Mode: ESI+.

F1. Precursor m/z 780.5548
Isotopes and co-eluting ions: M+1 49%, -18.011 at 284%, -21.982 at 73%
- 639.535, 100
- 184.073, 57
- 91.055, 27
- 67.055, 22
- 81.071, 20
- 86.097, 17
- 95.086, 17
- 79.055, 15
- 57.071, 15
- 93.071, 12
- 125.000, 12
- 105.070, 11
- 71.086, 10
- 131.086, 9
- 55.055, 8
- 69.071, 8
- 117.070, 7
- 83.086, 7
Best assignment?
Best ion formula, uncertain: C44H79NO8P+. Estimated probability 0.71. It comes off at 7.9 min. CE 40.
Peak formulas, by exact mass: m/z 55.055 C4H7+ | m/z 57.071 C4H9+ | m/z 67.055 C5H7+ | m/z 69.071 C5H9+ | m/z 71.086 C5H11+ | m/z 79.055 C6H7+ | m/z 81.071 C6H9+ | m/z 83.086 C6H11+ | m/z 86.097 C5H12N+ | m/z 91.055 C7H7+ | m/z 93.071 C7H9+ | m/z 95.086 C7H11+ | m/z 105.070 C8H9+ | m/z 117.070 C9H9+ | m/z 125.000 C2H6O4P+ | m/z 131.086 C10H11+ | m/z 184.073 C5H15NO4P+

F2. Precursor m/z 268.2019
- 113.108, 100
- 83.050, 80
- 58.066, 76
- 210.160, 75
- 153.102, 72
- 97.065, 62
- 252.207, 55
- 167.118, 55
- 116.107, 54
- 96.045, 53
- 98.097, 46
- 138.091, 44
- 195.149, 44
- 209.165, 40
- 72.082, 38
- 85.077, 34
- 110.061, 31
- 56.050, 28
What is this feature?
By mass alone: 113.108 C6H13N2+, 110.061 C6H8NO+, 98.097 C6H12N+, 97.065 C6H9O+, 96.045 C5H6NO+, 85.077 C4H9N2+, 83.050 C5H7O+, 72.082 C4H10N+, 58.066 C3H8N+, 56.050 C3H6N+. Formula candidates: C14H26N3O2+ (score 0.44, explains 86%). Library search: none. The spectrum may be mixed. It comes off at 14.8 min. CE 40.

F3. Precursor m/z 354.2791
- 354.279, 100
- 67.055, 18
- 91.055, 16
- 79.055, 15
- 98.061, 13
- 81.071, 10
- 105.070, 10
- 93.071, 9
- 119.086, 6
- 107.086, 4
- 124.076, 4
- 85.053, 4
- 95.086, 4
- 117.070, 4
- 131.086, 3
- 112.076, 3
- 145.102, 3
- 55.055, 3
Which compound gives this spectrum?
Best ion formula, uncertain: C24H36NO+. Estimated probability 0.59. It comes off at 8.3 min. CE 40.
Peak formulas, by exact mass: m/z 55.055 C4H7+ | m/z 67.055 C5H7+ | m/z 79.055 C6H7+ | m/z 81.071 C6H9+ | m/z 91.055 C7H7+ | m/z 93.071 C7H9+ | m/z 95.086 C7H11+ | m/z 98.061 C5H8NO+ | m/z 105.070 C8H9+ | m/z 107.086 C8H11+ | m/z 112.076 C6H10NO+ | m/z 117.070 C9H9+ | m/z 119.086 C9H11+ | m/z 124.076 C7H10NO+ | m/z 131.086 C10H11+ | m/z 145.102 C11H13+ | m/z 354.279 C24H36NO+ (precursor)

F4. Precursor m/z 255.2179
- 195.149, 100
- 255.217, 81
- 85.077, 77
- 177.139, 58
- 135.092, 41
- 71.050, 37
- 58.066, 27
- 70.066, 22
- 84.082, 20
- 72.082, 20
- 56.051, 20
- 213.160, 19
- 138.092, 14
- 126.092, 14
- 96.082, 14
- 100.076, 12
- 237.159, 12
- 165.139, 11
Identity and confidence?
By mass alone: 165.139 C10H17N2+, 100.076 C5H10NO+, 96.082 C6H10N+, 85.077 C4H9N2+, 84.082 C5H10N+, 72.082 C4H10N+, 70.066 C4H8N+, 58.066 C3H8N+, 56.051 C3H6N+. Often a marker: 84.082 (lysine or pipecolate immonium), 70.066 (proline immonium); isomers are possible. Formula candidates: C13H27N4O+ (score 0.43, explains 82%). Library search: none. The spectrum may be mixed. It comes off at 13.0 min. CE 40.

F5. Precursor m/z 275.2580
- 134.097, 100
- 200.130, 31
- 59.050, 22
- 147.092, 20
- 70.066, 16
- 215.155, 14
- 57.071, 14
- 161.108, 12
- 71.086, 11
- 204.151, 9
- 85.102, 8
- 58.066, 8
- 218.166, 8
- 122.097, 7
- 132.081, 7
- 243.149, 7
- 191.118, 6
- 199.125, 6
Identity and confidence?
By mass alone: 85.102 C6H13+, 71.086 C5H11+, 70.066 C4H8N+, 59.050 C3H7O+, 57.071 C4H9+. Often a marker: 70.066 (proline immonium); isomers are possible. Formula: undetermined. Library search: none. It comes off at 7.7 min. CE 40.

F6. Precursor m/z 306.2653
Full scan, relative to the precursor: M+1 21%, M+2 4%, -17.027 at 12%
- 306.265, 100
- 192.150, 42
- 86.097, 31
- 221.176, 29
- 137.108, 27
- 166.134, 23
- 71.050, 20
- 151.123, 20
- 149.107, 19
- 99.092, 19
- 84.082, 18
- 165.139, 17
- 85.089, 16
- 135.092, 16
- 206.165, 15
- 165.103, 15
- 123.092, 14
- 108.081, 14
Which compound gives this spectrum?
By mass alone: 166.134 C9H16N3+, 165.139 C10H17N2+, 151.123 C9H15N2+, 149.107 C9H13N2+, 137.108 C8H13N2+, 123.092 C7H11N2+, 99.092 C5H11N2+, 86.097 C5H12N+, 84.082 C5H10N+, 71.050 C4H7O+. Often a marker: 86.097 (leucine or isoleucine immonium), 84.082 (lysine or pipecolate immonium); isomers are possible. Formula candidates: C17H32N5+ (score 0.35, explains 95%). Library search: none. It comes off at 12.3 min. CE 40.

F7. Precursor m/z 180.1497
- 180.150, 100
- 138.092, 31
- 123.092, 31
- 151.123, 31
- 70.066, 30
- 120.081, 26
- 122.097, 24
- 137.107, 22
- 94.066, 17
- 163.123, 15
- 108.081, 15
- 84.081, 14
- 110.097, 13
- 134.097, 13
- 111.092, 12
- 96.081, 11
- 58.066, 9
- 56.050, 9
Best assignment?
Ion formula C10H18N3+; adduct and structure open. Estimated probability 0.99. The spectrum may be mixed. It comes off at 9.6 min. CE 40.
Peak formulas, by exact mass: m/z 56.050 C3H6N+ | m/z 58.066 C3H8N+ | m/z 70.066 C4H8N+ | m/z 84.081 C5H10N+ loss of C5H8N2 | m/z 94.066 C6H8N+ loss of C4H10N2 | m/z 96.081 C6H10N+ loss of C4H8N2 | m/z 108.081 C7H10N+ loss of C3H8N2 | m/z 110.097 C7H12N+ loss of C3H6N2 | m/z 111.092 C6H11N2+ loss of C4H7N | m/z 123.092 C7H11N2+ loss of C3H7N | m/z 137.107 C8H13N2+ loss of C2H5N | m/z 151.123 C9H15N2+ loss of CH3N | m/z 163.123 C10H15N2+ loss of NH3 | m/z 180.150 C10H18N3+ (precursor)

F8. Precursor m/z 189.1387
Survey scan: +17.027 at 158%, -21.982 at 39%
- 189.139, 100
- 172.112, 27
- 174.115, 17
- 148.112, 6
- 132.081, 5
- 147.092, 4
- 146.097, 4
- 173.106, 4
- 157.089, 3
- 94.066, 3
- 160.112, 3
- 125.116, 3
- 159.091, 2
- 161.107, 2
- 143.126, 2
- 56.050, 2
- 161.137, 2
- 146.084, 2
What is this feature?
Best ion formula, uncertain: C12H17N2+. The call may need more than this one scan. Estimated probability 0.77. It comes off at 6.7 min. CE 40.
Peak formulas, by exact mass: m/z 56.050 C3H6N+ | m/z 94.066 C6H8N+ loss of C6H9N | m/z 132.081 C9H10N+ loss of C3H7N | m/z 146.097 C10H12N+ loss of C2H5N | m/z 147.092 C9H11N2+ loss of C3H6 | m/z 148.112 C10H14N+ loss of C2H3N | m/z 157.089 C11H11N+• | m/z 160.112 C11H14N+ loss of CH3N | m/z 172.112 C12H14N+ loss of NH3 | m/z 174.115 C11H14N2+• | m/z 189.139 C12H17N2+ (precursor)

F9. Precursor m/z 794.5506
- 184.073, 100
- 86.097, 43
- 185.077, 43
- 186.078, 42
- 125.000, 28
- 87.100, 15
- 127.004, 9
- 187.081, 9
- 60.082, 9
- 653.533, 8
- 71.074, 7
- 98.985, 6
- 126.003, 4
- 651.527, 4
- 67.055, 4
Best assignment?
By mass alone: 86.097 C5H12N+, 60.082 C3H10N+. Formula: undetermined. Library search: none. The spectrum may be mixed. It comes off at 6.5 min. CE 40.

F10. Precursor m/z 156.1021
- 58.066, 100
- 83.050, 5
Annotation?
Likely formula C8H13NO2 ([M+H]+, ion C8H14NO2+). Estimated probability 0.71. The spectrum may be mixed. It comes off at 7.7 min. CE 40.
Peak formulas, by exact mass: m/z 58.066 C3H8N+ loss of C5H6O2 | m/z 83.050 C5H7O+ loss of C3H7NO

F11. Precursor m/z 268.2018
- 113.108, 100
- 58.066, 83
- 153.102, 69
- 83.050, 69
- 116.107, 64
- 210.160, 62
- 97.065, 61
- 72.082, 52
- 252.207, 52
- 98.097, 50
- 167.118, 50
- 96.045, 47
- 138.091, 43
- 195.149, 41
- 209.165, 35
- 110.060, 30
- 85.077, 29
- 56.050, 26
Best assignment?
By mass alone: 113.108 C6H13N2+, 98.097 C6H12N+, 97.065 C6H9O+, 96.045 C5H6NO+, 85.077 C4H9N2+, 83.050 C5H7O+, 72.082 C4H10N+, 58.066 C3H8N+, 56.050 C3H6N+. Formula: undetermined. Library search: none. The spectrum may be mixed. It comes off at 10.7 min. CE 40.

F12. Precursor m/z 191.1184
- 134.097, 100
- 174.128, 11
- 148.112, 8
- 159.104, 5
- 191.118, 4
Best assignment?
By mass alone: 148.112 C10H14N+. Formula: undetermined. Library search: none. The spectrum may be mixed. It comes off at 13.6 min. CE 40.

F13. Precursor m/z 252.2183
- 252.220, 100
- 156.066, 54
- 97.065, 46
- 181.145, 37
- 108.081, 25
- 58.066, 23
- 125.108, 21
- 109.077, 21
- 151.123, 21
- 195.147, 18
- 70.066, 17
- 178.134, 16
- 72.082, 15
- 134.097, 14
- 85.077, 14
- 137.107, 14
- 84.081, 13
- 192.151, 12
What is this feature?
By mass alone: 151.123 C9H15N2+, 137.107 C8H13N2+, 125.108 C7H13N2+, 109.077 C6H9N2+, 85.077 C4H9N2+. Formula: undetermined. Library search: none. The spectrum may be mixed. It comes off at 6.6 min. CE 40.

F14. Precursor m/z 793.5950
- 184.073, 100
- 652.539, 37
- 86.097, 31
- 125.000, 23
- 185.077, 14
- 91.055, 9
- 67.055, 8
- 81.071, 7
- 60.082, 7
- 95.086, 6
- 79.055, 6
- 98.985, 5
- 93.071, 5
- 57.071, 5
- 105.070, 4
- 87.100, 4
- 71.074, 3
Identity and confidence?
Probably PC O-38:6, C46H82NO7P, as [M+H]+. What was isolated is the M+1 isotope of that ion. Estimated probability 0.83. The spectrum may be mixed. It comes off at 7.9 min. CE 40.

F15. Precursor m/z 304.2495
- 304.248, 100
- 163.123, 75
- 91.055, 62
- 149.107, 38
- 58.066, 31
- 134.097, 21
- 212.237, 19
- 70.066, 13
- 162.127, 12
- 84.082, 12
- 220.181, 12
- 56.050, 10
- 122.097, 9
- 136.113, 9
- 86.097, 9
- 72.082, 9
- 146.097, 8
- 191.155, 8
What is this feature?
By mass alone: 149.107 C9H13N2+, 91.055 C7H7+, 86.097 C5H12N+, 84.082 C5H10N+, 72.082 C4H10N+, 70.066 C4H8N+, 58.066 C3H8N+, 56.050 C3H6N+. Often a marker: 91.055 (benzyl or tropylium), 84.082 (lysine or pipecolate immonium), 70.066 (proline immonium); isomers are possible. Formula: undetermined. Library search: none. The spectrum may be mixed. It comes off at 9.7 min. CE 40.

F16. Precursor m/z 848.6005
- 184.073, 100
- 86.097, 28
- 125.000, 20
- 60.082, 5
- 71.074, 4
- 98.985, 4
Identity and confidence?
By mass alone: 86.097 C5H12N+, 60.082 C3H10N+. Formula: undetermined. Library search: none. The spectrum may be mixed. It comes off at 8.8 min. CE 40.

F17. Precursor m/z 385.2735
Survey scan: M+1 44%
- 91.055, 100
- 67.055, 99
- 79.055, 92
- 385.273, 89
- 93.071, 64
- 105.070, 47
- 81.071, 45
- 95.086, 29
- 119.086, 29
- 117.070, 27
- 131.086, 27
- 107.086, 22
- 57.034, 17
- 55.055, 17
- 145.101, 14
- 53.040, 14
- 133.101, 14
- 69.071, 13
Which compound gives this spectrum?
Formula candidates: C25H37O3+ (score 0.84, explains 100%). Assuming C25H37O3+: peaks explained: 145.101 C11H13+, 133.101 C10H13+, 131.086 C10H11+, 119.086 C9H11+, 117.070 C9H9+, 107.086 C8H11+, 105.070 C8H9+, 95.086 C7H11+, 93.071 C7H9+, 91.055 C7H7+, 81.071 C6H9+, 79.055 C6H7+, 69.071 C5H9+, 67.055 C5H7+, 57.034 C3H5O+, 55.055 C4H7+, 53.040 C4H5+. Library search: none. It comes off at 9.3 min. CE 40.

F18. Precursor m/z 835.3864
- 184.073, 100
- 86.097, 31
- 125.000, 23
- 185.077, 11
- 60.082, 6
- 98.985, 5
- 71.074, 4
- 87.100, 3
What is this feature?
By mass alone: 86.097 C5H12N+, 60.082 C3H10N+. Formula: undetermined. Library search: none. The spectrum may be mixed. It comes off at 7.7 min. CE 40.

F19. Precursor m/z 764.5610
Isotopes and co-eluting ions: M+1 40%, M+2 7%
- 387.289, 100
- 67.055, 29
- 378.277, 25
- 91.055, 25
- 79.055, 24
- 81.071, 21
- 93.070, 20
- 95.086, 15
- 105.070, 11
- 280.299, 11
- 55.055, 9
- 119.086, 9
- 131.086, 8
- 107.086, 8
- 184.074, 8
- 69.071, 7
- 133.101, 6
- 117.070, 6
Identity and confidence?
Ion formula C44H79NO7P+; adduct and structure open. Likely class: Glycerophospholipids. Estimated probability 0.99. It comes off at 8.9 min. CE 40.
Peak formulas, by exact mass: m/z 55.055 C4H7+ | m/z 67.055 C5H7+ | m/z 69.071 C5H9+ | m/z 79.055 C6H7+ | m/z 81.071 C6H9+ | m/z 91.055 C7H7+ | m/z 93.070 C7H9+ | m/z 95.086 C7H11+ | m/z 105.070 C8H9+ | m/z 107.086 C8H11+ | m/z 117.070 C9H9+ | m/z 119.086 C9H11+ | m/z 131.086 C10H11+ | m/z 133.101 C10H13+ | m/z 184.074 C5H15NO4P+ | m/z 378.277 C19H41NO4P+

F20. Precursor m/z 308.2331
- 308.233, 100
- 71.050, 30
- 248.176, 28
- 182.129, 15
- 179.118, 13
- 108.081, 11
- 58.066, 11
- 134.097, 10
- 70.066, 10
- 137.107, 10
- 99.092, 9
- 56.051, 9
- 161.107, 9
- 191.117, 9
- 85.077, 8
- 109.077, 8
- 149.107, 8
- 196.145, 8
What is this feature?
By mass alone: 149.107 C9H13N2+, 137.107 C8H13N2+, 109.077 C6H9N2+, 108.081 C7H10N+, 99.092 C5H11N2+, 85.077 C4H9N2+, 71.050 C4H7O+, 70.066 C4H8N+, 58.066 C3H8N+, 56.051 C3H6N+. Often a marker: 70.066 (proline immonium); isomers are possible. Formula: undetermined. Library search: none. The spectrum may be mixed. It comes off at 13.5 min. CE 40.

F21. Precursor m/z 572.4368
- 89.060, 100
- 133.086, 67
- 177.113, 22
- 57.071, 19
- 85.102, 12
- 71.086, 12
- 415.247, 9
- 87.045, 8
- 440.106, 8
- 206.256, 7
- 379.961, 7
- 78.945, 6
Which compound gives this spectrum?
[M+NH4]+ of C28H58O10; a weak lead is CCCCCCCCCCOCCOCCOCCOCCOCCOCCOCCOCCOCCO or something close to it. Estimated probability 0.51. It comes off at 7.7 min. CE 40.
Peak formulas, by exact mass: m/z 57.071 C4H9+ | m/z 71.086 C5H11+ | m/z 85.102 C6H13+ | m/z 87.045 C4H7O2+ | m/z 89.060 C4H9O2+ | m/z 133.086 C6H13O3+ | m/z 177.113 C8H17O4+
Structure candidates for C28H58O10 [M+NH4]+, most likely first: CCCCCCCCCCOCCOCCOCCOCCOCCOCCOCCOCCOCCO, p=0.51 | CC(C)CCCCCCCOCCOCCOCCOCCOCCOCCOCCOCCOCCO, p=0.04 | other, p=0.45

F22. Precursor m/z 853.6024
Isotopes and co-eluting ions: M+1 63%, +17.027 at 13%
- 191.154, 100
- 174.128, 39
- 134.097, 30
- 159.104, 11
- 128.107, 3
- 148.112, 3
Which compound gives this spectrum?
By mass alone: 174.128 C12H16N+. Formula: undetermined. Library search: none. It comes off at 8.8 min. CE 40.

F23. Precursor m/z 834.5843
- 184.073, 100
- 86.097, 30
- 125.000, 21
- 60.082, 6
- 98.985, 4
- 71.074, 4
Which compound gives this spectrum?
A weak lead: PC 36:2;O3, C44H84NO11P, [M+H]+. Estimated probability 0.53. The spectrum may be mixed. It comes off at 8.4 min. CE 40.
Peak formulas, by exact mass: m/z 60.082 C3H10N+ | m/z 86.097 C5H12N+ | m/z 98.985 H4O4P+ | m/z 125.000 C2H6O4P+ | m/z 184.073 C5H15NO4P+

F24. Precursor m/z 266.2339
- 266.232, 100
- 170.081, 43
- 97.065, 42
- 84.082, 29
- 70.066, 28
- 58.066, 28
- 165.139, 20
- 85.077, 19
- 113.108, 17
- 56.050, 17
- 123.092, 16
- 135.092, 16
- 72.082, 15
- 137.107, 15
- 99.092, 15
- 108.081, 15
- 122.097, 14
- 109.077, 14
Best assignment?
By mass alone: 165.139 C10H17N2+, 137.107 C8H13N2+, 123.092 C7H11N2+, 113.108 C6H13N2+, 109.077 C6H9N2+, 99.092 C5H11N2+, 85.077 C4H9N2+, 58.066 C3H8N+, 56.050 C3H6N+. Formula: undetermined. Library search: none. The spectrum may be mixed. It comes off at 15.5 min. CE 40.

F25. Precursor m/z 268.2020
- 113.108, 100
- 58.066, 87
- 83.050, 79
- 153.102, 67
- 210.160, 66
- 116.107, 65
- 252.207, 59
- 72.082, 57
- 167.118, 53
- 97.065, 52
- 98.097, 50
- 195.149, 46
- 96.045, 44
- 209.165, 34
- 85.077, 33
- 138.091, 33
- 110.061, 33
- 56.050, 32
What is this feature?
Formula candidates: C14H26N3O2+ (score 0.52, explains 89%). If right, neutral C14H25N3O2, [M+H]+. Assuming C14H26N3O2+: fragment formulas: 209.165 C12H21N2O+, 195.149 C11H19N2O+, 167.118 C9H15N2O+, 153.102 C8H13N2O+, 138.091 C8H12NO+, 116.107 C6H14NO+, 113.108 C6H13N2+, 110.061 C6H8NO+, 98.097 C6H12N+, 97.065 C6H9O+, 96.045 C5H6NO+, 85.077 C4H9N2+, 83.050 C5H7O+, 72.082 C4H10N+, 58.066 C3H8N+, 56.050 C3H6N+. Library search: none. The spectrum may be mixed. It comes off at 11.3 min. CE 40.

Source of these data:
Organism: Mus musculus
MS platform: Thermo Q Exactive Plus Orbitrap
Treatment: transverse aortic constriction
Material: heart
Genotype: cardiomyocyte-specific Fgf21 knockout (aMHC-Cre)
Method: positive ion mode, reversed phase C18
Time: 8 weeks post-surgery
Sample: sample source: Heart
Project: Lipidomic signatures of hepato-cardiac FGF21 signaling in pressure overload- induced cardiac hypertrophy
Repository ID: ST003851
